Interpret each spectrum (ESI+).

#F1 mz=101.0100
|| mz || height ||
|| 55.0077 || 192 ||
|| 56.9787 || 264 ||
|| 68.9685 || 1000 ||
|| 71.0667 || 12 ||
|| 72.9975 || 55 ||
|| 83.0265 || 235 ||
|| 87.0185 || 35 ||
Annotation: Reads as inorganic or metal-containing ion. This scan alone may not settle the call. It comes off at 1.5 min.

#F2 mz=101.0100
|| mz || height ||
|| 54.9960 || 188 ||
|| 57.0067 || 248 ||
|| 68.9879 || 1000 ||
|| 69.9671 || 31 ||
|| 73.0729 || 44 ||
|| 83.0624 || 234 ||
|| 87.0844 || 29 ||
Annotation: Reads as inorganic or metal-containing ion. This scan alone may not settle the call. It comes off at 1.5 min.

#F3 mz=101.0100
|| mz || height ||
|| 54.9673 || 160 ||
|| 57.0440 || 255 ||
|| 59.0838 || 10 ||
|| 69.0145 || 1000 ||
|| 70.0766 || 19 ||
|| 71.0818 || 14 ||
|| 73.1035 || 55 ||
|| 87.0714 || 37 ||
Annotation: Reads as inorganic or metal-containing ion. This scan alone may not settle the call. It comes off at 1.5 min.

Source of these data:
Organism: Homo sapiens
MS platform: LTQ Orbitrap Velos (Thermo Scientific)
Study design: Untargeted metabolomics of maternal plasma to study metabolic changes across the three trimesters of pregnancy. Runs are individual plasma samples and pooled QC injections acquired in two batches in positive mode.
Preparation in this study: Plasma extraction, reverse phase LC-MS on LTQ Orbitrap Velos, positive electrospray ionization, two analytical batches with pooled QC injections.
Material: maternal plasma
Dataset: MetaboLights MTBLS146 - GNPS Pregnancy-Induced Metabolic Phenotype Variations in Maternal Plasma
